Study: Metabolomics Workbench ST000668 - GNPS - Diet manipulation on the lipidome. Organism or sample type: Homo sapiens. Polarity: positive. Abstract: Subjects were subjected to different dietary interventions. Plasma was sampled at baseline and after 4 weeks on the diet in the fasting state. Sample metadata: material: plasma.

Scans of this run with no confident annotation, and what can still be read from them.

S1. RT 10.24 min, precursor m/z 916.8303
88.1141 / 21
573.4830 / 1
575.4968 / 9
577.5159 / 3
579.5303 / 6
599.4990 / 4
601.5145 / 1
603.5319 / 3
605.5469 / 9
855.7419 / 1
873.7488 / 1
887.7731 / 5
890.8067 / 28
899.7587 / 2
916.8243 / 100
Tentative composition C58H110NO6+.

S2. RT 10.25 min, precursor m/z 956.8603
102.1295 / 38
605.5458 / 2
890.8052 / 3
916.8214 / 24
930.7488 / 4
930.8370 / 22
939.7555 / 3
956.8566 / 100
Tentative composition C61H114NO6+. This scan alone may not settle the call.

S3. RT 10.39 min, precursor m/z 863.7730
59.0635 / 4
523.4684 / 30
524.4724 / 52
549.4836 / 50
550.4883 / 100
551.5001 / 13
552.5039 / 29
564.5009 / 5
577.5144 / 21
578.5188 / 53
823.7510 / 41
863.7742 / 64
Tentative composition C53H103N2O6+. This ion alone may not settle the call.

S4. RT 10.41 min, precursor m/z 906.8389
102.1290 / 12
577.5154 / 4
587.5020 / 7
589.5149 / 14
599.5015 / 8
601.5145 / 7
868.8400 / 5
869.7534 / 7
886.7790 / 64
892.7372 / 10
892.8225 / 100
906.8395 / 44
Tentative composition C57H112NO6+. This scan alone may not settle the call. Much of the strong signal is not assigned to this ion.

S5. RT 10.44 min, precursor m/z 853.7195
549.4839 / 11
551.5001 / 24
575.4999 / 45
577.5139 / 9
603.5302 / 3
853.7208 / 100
Tentative composition C53H98NaO6+. Class: Glycerolipids. Estimated probability 0.69.
Assigned peaks: 577.5139 C35H70NaO4+ | 853.7208 precursor

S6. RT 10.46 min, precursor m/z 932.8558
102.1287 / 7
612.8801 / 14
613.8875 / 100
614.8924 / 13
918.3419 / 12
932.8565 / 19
The ion is C59H114NO6+. This scan alone may not settle the call. Much of the strong signal is not assigned to this ion.

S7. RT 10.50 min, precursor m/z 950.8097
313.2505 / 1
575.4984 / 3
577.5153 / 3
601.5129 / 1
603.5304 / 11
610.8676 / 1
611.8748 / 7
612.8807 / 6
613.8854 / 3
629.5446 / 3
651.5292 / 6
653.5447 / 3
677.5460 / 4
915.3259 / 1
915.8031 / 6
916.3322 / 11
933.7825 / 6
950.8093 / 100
Tentative composition C61H108NO6+.

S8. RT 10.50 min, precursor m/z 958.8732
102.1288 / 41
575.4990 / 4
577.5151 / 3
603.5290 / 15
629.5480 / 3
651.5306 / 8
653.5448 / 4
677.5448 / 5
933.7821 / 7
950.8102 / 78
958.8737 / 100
The ion is C61H116NO6+. This scan alone may not settle the call.

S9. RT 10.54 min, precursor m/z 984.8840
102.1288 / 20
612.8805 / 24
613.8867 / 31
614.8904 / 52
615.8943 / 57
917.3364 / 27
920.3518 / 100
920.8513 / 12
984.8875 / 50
Tentative composition C63H118NO6+. This scan alone may not settle the call. Much of the strong signal is not assigned to this ion.

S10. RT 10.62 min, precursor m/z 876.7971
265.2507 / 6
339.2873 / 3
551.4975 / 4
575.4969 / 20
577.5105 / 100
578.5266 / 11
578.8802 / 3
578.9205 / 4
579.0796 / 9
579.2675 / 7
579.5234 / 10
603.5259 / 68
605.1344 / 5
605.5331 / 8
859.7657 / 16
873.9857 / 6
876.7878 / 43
Tentative composition C55H106NO6+. This ion alone may not settle the call.

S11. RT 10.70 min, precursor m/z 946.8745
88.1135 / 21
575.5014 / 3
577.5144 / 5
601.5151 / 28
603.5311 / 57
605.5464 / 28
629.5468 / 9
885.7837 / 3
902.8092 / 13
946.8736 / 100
Likely formula C60H112O6 ([M+NH4]+, ion C60H116NO6+). Estimated probability 0.88.
Assigned peaks: 575.5014 C37H67O4+ | 577.5144 C37H69O4+ | 603.5311 C39H71O4+ | 605.5464 C39H73O4+ | 946.8736 precursor

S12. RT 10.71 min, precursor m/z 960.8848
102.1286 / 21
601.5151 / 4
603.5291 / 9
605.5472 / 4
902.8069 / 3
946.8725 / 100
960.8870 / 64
Tentative composition C61H118NO6+. Estimated probability 0.80.
Assigned peaks: 605.5472 C39H73O4+ | 946.8725 C60H116NO6+ (loss of CH2) | 960.8870 precursor

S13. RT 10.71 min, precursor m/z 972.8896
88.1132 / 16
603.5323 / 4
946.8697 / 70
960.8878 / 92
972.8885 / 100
Tentative composition C62H118NO6+. Class: Glycerolipids. Estimated probability 0.79.
Assigned peaks: 603.5323 C39H71O4+ | 972.8885 precursor

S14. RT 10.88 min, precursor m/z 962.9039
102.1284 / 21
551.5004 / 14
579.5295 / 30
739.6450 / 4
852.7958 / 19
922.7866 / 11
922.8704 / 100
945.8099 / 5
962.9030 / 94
Tentative composition C61H120NO6+. This scan alone may not settle the call.

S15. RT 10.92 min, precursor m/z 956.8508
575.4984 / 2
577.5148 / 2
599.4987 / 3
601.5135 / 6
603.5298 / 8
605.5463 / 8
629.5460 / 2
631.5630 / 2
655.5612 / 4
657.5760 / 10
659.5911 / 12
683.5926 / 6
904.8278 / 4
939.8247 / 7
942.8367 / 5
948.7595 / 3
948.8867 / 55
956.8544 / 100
Tentative composition C61H112NO6+. The selected precursor is its M+2 isotope peak.

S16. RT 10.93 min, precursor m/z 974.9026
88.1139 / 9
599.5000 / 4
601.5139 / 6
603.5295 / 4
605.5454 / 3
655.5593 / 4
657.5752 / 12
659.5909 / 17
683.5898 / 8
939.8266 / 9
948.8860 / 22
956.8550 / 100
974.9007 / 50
Tentative composition C62H120NO6+. Much of the strong signal is not assigned to this ion.

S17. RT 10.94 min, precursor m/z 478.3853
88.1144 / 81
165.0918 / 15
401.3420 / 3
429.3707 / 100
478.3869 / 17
Tentative composition C29H52NO4+.

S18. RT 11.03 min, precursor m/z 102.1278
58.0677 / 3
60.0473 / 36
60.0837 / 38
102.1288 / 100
Tentative composition C6H16N+. May be an in-source fragment.

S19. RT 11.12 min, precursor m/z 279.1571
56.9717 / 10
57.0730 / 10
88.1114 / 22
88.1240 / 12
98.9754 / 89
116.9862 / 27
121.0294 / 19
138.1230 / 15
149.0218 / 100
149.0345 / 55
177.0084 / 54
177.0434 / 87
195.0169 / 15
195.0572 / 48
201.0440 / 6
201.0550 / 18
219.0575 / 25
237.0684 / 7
Likely formula C16H22O4 ([M+H]+, ion C16H23O4+). Much of the strong signal is not assigned to this ion.

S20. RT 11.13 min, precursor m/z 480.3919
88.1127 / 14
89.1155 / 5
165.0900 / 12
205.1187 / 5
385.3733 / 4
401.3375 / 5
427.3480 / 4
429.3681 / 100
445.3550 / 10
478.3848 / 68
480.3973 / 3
Mass differences fit H2O + NH3 to 445.3550. By mass alone: 88.1127 C5H14N+.

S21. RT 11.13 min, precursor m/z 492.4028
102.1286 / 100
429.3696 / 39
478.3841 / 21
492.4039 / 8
Tentative formulas, best first: C30H54NO4+ (63% of fragment height). Top candidate: [M+H]+ of C30H53NO4. Assuming C30H54NO4+: fragments: 429.3696 C29H49O2+, 102.1286 C6H16N+.

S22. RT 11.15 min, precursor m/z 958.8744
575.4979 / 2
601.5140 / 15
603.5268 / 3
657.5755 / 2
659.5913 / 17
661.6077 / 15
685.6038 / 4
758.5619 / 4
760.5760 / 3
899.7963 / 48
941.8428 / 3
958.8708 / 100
The ion is C61H116NO6+.

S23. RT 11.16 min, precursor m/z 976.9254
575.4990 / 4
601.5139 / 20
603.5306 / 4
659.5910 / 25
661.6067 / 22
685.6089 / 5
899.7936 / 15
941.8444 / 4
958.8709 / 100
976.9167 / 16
Tentative composition C62H122NO6+. Much of the strong signal is not assigned to this ion.

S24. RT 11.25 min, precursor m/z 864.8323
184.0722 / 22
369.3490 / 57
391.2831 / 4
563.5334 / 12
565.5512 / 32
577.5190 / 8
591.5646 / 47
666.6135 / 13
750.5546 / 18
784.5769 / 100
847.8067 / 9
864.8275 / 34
The ion is C55H110NO5+. Much of the strong signal is not assigned to this ion.

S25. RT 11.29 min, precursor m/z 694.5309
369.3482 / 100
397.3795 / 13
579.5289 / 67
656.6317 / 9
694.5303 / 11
Tentative composition C37H77NO8P+. This scan alone may not settle the call.
